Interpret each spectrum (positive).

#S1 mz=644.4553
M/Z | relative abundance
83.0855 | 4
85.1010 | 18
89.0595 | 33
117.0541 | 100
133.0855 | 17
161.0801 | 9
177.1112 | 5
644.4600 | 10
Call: By mass alone: 117.0541 C5H9O3+, 89.0595 C4H9O2+, 85.1010 C6H13+. Often a marker: 89.0595 (polyethylene glycol unit); isomers are possible. No confident formula. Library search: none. It comes off at 10.4 min.

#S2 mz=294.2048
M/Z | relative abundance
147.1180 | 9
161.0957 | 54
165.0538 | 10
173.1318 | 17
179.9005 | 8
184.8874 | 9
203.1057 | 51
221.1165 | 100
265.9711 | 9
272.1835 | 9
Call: By mass alone: 173.1318 C13H17+. No confident formula. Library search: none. It comes off at 10.4 min.

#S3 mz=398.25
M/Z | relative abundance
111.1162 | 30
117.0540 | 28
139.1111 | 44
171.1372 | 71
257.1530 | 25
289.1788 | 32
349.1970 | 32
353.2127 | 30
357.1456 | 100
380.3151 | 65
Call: By mass alone: 171.1372 C10H19O2+, 139.1111 C9H15O+, 111.1162 C8H15+. No confident formula. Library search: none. It comes off at 10.4 min.

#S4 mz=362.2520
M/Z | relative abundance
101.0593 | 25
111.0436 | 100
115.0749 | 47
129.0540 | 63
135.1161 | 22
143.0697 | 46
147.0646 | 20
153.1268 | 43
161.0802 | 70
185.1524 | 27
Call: By mass alone: 161.0802 C7H13O4+, 129.0540 C6H9O3+, 111.0436 C6H7O2+. No confident formula. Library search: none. It comes off at 10.4 min.

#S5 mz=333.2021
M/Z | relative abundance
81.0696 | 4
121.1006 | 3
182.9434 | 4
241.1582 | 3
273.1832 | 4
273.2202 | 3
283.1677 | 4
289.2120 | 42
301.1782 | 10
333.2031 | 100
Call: By mass alone: 121.1006 C9H13+, 81.0696 C6H9+. No confident formula. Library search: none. It comes off at 10.4 min.

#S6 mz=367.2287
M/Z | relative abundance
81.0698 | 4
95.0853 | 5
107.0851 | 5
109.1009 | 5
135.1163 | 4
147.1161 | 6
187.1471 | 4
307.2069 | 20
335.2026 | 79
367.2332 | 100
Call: By mass alone: 147.1161 C11H15+, 109.1009 C8H13+, 95.0853 C7H11+. No confident formula. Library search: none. It comes off at 10.4 min.

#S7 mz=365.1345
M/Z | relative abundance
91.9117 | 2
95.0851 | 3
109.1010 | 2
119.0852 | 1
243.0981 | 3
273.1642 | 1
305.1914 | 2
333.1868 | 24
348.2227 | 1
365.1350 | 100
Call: By mass alone: 119.0852 C9H11+, 109.1010 C8H13+, 95.0851 C7H11+. No confident formula. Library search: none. It comes off at 10.4 min.

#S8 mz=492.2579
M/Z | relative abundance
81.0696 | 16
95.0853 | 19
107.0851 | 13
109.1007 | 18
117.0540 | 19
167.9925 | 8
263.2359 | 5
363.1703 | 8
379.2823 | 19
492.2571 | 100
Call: By mass alone: 117.0540 C5H9O3+, 109.1007 C8H13+, 95.0853 C7H11+. No confident formula. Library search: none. It comes off at 10.3 min.

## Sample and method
Source given for the study: environmental samples
MS platform: Q Exactive
This injection: material: soil dissolved organic matter; setting: Amazon rain-forest soil; extract: solid phase extraction (PPL), methanol; method: C18 reverse phase, positive mode, Q Exactive
Dataset: Soil DOM
Repository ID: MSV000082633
